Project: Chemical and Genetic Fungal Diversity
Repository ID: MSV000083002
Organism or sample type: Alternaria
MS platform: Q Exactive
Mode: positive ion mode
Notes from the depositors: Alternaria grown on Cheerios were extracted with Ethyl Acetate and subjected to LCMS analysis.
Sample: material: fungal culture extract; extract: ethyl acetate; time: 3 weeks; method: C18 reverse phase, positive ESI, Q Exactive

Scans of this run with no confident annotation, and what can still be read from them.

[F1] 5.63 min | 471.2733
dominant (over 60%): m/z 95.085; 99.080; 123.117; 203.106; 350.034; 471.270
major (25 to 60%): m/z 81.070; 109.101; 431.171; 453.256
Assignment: Formula candidates: C28H39O6+ 0.80. Assuming C28H39O6+: peaks explained: 203.106 C13H15O2+, 123.117 C9H15+, 109.101 C8H13+, 99.080 C6H11O+, 95.085 C7H11+, 81.070 C6H9+.

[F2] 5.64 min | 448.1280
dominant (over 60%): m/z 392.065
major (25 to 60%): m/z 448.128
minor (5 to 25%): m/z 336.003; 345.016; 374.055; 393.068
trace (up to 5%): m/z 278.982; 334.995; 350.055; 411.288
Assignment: Reads as metal adduct ion. (p = 0.50)

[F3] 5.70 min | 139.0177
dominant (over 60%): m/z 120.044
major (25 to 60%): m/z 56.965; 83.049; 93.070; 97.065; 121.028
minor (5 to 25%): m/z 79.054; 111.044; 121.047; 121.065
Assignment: Likely calcium adduct ion: CaC4H7N2O+. This scan alone may not settle the call. (p = 0.77)

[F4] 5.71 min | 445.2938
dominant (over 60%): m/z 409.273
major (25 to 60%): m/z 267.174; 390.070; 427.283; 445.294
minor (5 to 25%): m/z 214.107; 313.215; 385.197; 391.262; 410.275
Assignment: Likely formula C27H40O5 ([M+H]+, ion C27H41O5+). This scan alone may not settle the call. (p = 0.86).
Peak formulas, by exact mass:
445.294 precursor
427.283 C27H39O4+ loss of H2O
409.273 C27H37O3+ loss of 2 H2O
391.262 C27H35O2+ loss of 3 H2O
313.215 C21H29O2+ loss of C6H12O3
267.174 C19H23O+ loss of C8H18O4

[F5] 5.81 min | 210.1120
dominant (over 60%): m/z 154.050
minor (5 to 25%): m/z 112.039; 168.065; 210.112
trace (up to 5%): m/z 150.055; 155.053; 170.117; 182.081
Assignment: Likely formula C11H15NO3 ([M+H]+, ion C11H16NO3+). (p = 0.88).
Peak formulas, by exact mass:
210.112 precursor
168.065 C8H10NO3+ loss of C3H6
154.050 C7H8NO3+ loss of C4H8
150.055 C8H8NO2+ loss of C3H8O
112.039 C5H6NO2+ loss of C6H10O

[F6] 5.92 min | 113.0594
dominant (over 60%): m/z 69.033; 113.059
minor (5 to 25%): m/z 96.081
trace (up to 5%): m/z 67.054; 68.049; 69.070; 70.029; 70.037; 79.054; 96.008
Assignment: Tentatively (Hydroxyethyl)methacrylate, C=C(C)C(=O)OCCO (C6H10O3, [M+H-H2O]+). (p = 0.67).
Peak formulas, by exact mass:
113.059 precursor
69.070 C5H9+ loss of CO2
69.033 C4H5O+ loss of C2H4O
Possible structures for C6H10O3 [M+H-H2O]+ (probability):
(Hydroxyethyl)methacrylate, C=C(C)C(=O)OCCO: 0.67
none of these: 0.33

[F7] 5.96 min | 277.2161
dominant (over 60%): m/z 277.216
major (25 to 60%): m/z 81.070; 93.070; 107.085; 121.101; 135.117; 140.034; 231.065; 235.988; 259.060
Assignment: Composition C18H29O2+; not identified further. Class: Fatty Acyls. (p = 1.00).
Peak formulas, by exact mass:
277.216 precursor
135.117 C10H15+ loss of C8H14O2
107.085 C8H11+ loss of C10H18O2
93.070 C7H9+ loss of C11H20O2
81.070 C6H9+ loss of C12H20O2

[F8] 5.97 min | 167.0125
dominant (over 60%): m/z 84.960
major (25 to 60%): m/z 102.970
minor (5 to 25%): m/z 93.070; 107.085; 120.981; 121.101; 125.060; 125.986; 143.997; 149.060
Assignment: Reads as inorganic or metal-containing ion. (p = 0.80)

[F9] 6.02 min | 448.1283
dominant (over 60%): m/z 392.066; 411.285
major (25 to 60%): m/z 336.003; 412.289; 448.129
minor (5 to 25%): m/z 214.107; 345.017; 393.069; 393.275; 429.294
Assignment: Precursor loses C4H8 to 392.066.

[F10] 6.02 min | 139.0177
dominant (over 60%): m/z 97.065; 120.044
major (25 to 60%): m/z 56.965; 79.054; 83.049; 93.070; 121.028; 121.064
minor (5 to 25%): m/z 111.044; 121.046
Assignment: No annotation.

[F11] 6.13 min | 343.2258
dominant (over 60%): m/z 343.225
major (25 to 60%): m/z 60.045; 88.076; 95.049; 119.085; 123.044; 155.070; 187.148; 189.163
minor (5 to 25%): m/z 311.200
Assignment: Composition C22H31O3+; not identified further. (p = 0.98).
Peak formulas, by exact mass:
343.225 precursor
311.200 C21H27O2+ loss of CH4O
189.163 C14H21+ loss of C8H10O3
187.148 C14H19+ loss of C8H12O3
155.070 C8H11O3+ loss of C14H20
123.044 C7H7O2+
119.085 C9H11+
95.049 C6H7O+

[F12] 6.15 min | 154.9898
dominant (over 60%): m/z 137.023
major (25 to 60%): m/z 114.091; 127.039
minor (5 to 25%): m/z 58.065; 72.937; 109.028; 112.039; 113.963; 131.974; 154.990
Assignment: Likely iron adduct ion: FeC4H7N2O+. This scan alone may not settle the call. (p = 0.91)

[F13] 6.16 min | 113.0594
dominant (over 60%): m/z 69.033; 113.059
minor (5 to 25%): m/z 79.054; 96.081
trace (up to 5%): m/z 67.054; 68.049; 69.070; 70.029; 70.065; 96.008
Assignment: Tentatively (Hydroxyethyl)methacrylate, C=C(C)C(=O)OCCO (C6H10O3, [M+H-H2O]+). (p = 0.67).
Peak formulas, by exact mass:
113.059 precursor
69.070 C5H9+ loss of CO2
69.033 C4H5O+ loss of C2H4O
Possible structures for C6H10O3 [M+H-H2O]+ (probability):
(Hydroxyethyl)methacrylate, C=C(C)C(=O)OCCO: 0.67
none of these: 0.33

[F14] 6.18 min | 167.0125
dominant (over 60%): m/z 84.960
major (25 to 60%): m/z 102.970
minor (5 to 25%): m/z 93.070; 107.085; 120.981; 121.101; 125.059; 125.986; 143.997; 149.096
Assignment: Likely calcium adduct ion: CaC5H7N2O2+. This scan alone may not settle the call. (p = 0.84)

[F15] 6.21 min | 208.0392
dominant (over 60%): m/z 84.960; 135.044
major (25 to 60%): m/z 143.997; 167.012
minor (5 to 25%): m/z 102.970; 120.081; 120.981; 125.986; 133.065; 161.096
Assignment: Likely calcium adduct ion: CaC7H10N3O2+. This scan alone may not settle the call. (p = 0.79)

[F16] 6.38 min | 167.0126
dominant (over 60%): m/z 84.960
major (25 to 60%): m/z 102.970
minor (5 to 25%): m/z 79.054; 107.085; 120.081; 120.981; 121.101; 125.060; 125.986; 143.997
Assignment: Likely calcium adduct ion: CaC5H7N2O2+. (p = 0.54)

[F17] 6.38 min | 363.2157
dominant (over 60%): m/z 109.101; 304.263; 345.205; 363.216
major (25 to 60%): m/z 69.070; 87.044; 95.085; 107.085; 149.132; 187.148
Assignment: Likely formula C21H30O5 ([M+H]+, ion C21H31O5+). (p = 0.86).
Peak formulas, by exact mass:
363.216 precursor
345.205 C21H29O4+ loss of H2O
187.148 C14H19+ loss of C7H12O5
149.132 C11H17+
109.101 C8H13+
107.085 C8H11+
95.085 C7H11+
87.044 C4H7O2+
69.070 C5H9+

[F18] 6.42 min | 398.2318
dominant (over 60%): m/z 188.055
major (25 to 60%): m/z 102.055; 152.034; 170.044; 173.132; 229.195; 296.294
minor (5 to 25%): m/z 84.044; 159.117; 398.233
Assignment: Likely formula C24H31NO4 ([M+H]+, ion C24H32NO4+). Class: Pyrrolines. (p = 0.92).
Peak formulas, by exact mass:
398.233 precursor
229.195 C17H25+ loss of C7H7NO4
173.132 C13H17+
170.044 C7H8NO4+
159.117 C12H15+
152.034 C7H6NO3+
102.055 C4H8NO2+
84.044 C4H6NO+
Possible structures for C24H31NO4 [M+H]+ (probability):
Altercrasin E, CC=CC1C=C2C=CC3CC(C)CCC3C2(C)C(=O)C12C(=O)NC(C(C)O)C2=O: 0.15
CC=CC=CC1C=CC2CC(C)C=CC2C1(C)C(O)=C1C(=O)NC(C(C)O)C1=O (in silico): 0.10
none of these: 0.75

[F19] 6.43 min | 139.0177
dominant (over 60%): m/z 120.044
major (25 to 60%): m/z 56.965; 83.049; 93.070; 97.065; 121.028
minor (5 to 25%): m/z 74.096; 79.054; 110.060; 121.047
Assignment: Likely calcium adduct ion: CaC4H7N2O+. This scan alone may not settle the call. (p = 0.77)

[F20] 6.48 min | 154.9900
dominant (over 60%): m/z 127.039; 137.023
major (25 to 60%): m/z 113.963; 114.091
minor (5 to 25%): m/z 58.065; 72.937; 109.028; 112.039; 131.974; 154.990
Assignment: Likely iron adduct ion: FeC4H7N2O+. This scan alone may not settle the call. (p = 0.91)

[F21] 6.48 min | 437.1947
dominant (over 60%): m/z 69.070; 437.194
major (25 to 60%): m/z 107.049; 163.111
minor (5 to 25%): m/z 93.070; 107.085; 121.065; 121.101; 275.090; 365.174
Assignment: Tentative composition C26H29O6+. (p = 0.56).
Peak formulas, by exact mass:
437.194 precursor
365.174 C23H25O4+ loss of C3H4O2
275.090 C15H15O5+ loss of C11H14O
163.111 C11H15O+
121.065 C8H9O+
107.085 C8H11+
107.049 C7H7O+
93.070 C7H9+
69.070 C5H9+

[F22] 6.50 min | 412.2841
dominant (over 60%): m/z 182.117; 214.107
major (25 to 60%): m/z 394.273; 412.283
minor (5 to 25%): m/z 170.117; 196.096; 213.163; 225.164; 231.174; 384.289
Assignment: Composition C26H38NO3+; not identified further. Class: Prenol lipids. (p = 0.99).
Peak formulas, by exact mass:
412.283 precursor
394.273 C26H36NO2+ loss of H2O
384.289 C25H38NO2+ loss of CO
231.174 C16H23O+ loss of C10H15NO2
225.164 C17H21+ loss of C9H17NO3
213.163 C16H21+ loss of C10H17NO3
196.096 C10H14NO3+
182.117 C10H16NO2+
170.117 C9H16NO2+

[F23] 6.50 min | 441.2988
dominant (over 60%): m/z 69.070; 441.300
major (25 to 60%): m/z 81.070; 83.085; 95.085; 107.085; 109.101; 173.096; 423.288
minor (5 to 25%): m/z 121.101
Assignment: Likely formula C28H40O4 ([M+H]+, ion C28H41O4+). Class: Steroids and steroid derivatives. (p = 0.79).
Peak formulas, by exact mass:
441.300 precursor
423.288 C28H39O3+ loss of H2O
173.096 C12H13O+
109.101 C8H13+
107.085 C8H11+
95.085 C7H11+
83.085 C6H11+
81.070 C6H9+
69.070 C5H9+

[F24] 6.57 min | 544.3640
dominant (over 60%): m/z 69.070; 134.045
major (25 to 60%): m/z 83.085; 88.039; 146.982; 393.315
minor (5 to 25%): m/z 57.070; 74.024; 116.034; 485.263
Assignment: Fragments with one fitting formula: 116.034 C4H6NO3+, 88.039 C3H6NO2+, 83.085 C6H11+, 74.024 C2H4NO2+, 69.070 C5H9+, 57.070 C4H9+.

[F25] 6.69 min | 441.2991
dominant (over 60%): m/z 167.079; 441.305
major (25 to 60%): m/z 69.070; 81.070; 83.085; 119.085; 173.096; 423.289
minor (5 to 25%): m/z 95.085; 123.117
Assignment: Precursor loses H2O to 423.289. Fragments with one fitting formula: 123.117 C9H15+, 119.085 C9H11+, 95.085 C7H11+, 83.085 C6H11+, 81.070 C6H9+, 69.070 C5H9+.

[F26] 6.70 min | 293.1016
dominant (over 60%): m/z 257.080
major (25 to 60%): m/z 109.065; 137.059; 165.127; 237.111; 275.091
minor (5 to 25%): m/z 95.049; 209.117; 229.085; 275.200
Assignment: Tentatively Altenuene, COc1cc(O)c2c(c1)C1=CC(O)C(O)CC1(C)OC2=O (C15H16O6, [M+H]+). (p = 0.54).
Peak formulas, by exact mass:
275.091 C15H15O5+ loss of H2O
257.080 C15H13O4+ loss of 2 H2O
237.111 C13H17O4+ loss of C2O2
229.085 C14H13O3+ loss of CH2O2 + H2O
209.117 C12H17O3+ loss of C3O3
137.059 C8H9O2+ loss of C7H8O4
109.065 C7H9O+ loss of C8H8O5
95.049 C6H7O+ loss of C9H10O5
Possible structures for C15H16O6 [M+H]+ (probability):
Altenuene, COc1cc(O)c2c(c1)C1=CC(O)C(O)CC1(C)OC2=O: 0.54
none of these: 0.46

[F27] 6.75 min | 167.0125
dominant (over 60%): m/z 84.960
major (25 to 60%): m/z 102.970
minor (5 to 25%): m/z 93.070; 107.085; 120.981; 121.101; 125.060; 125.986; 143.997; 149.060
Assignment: Tentative composition C11H3O2+. Possibly formed in the source. Some main peaks are unassigned, so the spectrum may be mixed.

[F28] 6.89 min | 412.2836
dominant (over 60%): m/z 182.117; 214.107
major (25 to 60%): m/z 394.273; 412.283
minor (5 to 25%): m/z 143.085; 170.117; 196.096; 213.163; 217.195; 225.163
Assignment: Composition C26H38NO3+; not identified further. Class: Prenol lipids. (p = 0.99).
Peak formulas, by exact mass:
412.283 precursor
394.273 C26H36NO2+ loss of H2O
225.163 C17H21+ loss of C9H17NO3
217.195 C16H25+ loss of C10H13NO3
213.163 C16H21+ loss of C10H17NO3
196.096 C10H14NO3+
182.117 C10H16NO2+
170.117 C9H16NO2+
143.085 C11H11+

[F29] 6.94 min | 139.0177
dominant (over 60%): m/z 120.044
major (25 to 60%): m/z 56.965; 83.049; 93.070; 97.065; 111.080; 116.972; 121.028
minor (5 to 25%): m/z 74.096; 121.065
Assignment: Likely calcium adduct ion: CaC4H7N2O+. This scan alone may not settle the call. (p = 0.77)

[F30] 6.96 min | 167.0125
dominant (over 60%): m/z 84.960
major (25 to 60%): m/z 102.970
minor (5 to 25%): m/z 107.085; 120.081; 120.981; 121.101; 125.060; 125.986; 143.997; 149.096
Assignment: No annotation.

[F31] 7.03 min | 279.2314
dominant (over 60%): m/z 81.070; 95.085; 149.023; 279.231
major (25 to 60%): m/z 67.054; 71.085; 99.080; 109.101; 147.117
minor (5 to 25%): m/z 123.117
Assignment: A weak lead: FA 18:2;O, C18H32O3, [M+H-H2O]+. (p = 0.54).
Peak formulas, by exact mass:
279.231 precursor
147.117 C11H15+ loss of C7H16O2
123.117 C9H15+ loss of C9H16O2
109.101 C8H13+ loss of C10H18O2
99.080 C6H11O+ loss of C12H20O
95.085 C7H11+ loss of C11H20O2
81.070 C6H9+ loss of C12H22O2
71.085 C5H11+
67.054 C5H7+

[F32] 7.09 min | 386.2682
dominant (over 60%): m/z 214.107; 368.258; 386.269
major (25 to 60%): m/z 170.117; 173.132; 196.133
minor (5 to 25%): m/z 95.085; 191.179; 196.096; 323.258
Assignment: Likely formula C24H35NO3 ([M+H]+, ion C24H36NO3+). (p = 0.89).
Peak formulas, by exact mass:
386.269 precursor
368.258 C24H34NO2+ loss of H2O
196.133 C11H18NO2+ loss of C13H18O
196.096 C10H14NO3+ loss of C14H22
191.179 C14H23+ loss of C10H13NO3
173.132 C13H17+
170.117 C9H16NO2+
95.085 C7H11+

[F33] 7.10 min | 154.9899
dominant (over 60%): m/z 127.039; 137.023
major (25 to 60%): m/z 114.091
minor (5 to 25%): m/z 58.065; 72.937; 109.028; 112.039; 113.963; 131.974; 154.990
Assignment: Likely iron adduct ion: FeC4H7N2O+. This scan alone may not settle the call. (p = 0.91)

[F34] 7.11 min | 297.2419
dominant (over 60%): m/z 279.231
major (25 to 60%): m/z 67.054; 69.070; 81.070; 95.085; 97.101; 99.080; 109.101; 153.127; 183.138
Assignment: A weak lead: FA 18:1;O2, C18H34O4, [M+H-H2O]+. (p = 0.53).
Peak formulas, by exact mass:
279.231 C18H31O2+ loss of H2O
183.138 C11H19O2+ loss of C7H14O
153.127 C10H17O+ loss of C8H16O2
109.101 C8H13+ loss of C10H20O3
99.080 C6H11O+ loss of C12H22O2
97.101 C7H13+
95.085 C7H11+
81.070 C6H9+
69.070 C5H9+
67.054 C5H7+
